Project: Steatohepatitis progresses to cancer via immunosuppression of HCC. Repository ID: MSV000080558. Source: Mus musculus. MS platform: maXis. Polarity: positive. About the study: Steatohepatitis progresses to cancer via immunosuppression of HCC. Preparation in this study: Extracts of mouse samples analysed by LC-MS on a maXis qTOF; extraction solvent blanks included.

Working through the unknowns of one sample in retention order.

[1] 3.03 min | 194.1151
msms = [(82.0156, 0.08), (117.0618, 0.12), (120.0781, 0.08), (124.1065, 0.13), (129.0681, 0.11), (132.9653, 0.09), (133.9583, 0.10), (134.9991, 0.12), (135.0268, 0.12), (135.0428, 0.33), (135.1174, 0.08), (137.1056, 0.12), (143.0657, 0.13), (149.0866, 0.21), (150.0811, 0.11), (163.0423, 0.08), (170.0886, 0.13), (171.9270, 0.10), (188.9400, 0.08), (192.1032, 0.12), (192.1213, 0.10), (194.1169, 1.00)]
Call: Ion formula C11H16NO2+; adduct and structure open. This scan alone may not settle the call.

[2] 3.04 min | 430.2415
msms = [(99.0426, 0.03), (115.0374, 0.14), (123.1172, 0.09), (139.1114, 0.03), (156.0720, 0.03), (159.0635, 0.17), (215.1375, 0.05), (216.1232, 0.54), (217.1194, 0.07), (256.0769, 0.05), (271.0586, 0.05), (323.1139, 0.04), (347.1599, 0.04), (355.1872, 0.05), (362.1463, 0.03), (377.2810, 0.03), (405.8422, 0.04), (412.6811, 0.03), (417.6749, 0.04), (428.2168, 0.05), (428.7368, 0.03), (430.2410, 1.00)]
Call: Ion formula C21H36NO8+; adduct and structure open. This scan alone may not settle the call.

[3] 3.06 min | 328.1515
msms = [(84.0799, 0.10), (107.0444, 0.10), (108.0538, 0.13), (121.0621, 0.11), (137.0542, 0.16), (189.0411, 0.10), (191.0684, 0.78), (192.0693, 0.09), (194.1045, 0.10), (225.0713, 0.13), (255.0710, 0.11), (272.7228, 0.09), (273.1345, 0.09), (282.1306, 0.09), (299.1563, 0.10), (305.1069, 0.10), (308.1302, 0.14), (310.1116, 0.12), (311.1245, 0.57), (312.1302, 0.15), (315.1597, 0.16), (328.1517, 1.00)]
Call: Ion formula probably C19H22NO4+. This scan alone may not settle the call.

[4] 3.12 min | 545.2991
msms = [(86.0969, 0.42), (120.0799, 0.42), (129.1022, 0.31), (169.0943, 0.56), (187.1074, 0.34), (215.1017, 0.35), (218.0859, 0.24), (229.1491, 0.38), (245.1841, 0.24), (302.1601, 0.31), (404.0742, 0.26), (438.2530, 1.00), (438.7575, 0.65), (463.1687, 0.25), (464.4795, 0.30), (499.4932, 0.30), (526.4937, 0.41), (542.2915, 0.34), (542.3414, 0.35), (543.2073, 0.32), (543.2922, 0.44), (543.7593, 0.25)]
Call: Fragments with one fitting formula: 129.1022 C6H13N2O+, 120.0799 C8H10N+, 86.0969 C5H12N+.

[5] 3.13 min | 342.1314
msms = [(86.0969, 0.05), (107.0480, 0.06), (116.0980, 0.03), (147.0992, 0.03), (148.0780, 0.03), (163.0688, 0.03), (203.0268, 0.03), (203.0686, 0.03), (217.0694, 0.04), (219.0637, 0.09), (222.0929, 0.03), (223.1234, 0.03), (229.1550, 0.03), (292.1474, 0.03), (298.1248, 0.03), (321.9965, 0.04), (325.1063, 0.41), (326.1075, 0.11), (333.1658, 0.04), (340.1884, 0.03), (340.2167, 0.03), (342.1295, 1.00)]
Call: Ion formula probably C19H20NO5+. This scan alone may not settle the call. (p = 0.80).
Annotated peaks: 86.0969 C5H12N+; 107.0480 C7H7O+; 203.0686 C12H11O3+; 219.0637 C12H11O4+; 325.1063 C19H17O5+ loss of NH3; 342.1295 C19H20NO5+ (precursor)

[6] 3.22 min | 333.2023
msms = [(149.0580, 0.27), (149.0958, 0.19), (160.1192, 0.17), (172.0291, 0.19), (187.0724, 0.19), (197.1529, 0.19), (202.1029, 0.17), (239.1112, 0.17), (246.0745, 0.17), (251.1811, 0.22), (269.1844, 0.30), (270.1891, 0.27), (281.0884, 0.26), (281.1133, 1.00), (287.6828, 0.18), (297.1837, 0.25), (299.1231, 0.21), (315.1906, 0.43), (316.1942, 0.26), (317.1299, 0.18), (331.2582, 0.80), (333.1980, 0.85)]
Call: Neutral losses: H2O to 315.1906, CH2O2 + H2O to 269.1844. Fragments with one fitting formula: 149.0958 C10H13O+.

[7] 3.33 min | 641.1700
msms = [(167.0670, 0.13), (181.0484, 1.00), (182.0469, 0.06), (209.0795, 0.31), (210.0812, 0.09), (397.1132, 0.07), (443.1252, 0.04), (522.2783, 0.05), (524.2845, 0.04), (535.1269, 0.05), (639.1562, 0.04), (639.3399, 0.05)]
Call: Ion formula probably C28H33O17+. (p = 0.68).
Annotated peaks: 181.0484 C9H9O4+; 209.0795 C11H13O4+; 535.1269 C21H27O16+

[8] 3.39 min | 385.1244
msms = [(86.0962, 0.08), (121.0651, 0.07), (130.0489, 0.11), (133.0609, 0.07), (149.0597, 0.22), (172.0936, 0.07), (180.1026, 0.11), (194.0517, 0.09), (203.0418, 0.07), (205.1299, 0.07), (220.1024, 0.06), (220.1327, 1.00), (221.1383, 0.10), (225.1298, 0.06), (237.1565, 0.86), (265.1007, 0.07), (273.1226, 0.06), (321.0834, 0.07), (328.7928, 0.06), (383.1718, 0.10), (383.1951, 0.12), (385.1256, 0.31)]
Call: Fragments with one fitting formula: 130.0489 C5H8NO3+, 86.0962 C5H12N+. Ranked ion formulas (unconfirmed): C16H21N2O9+ (score 0.09, explains 79%).
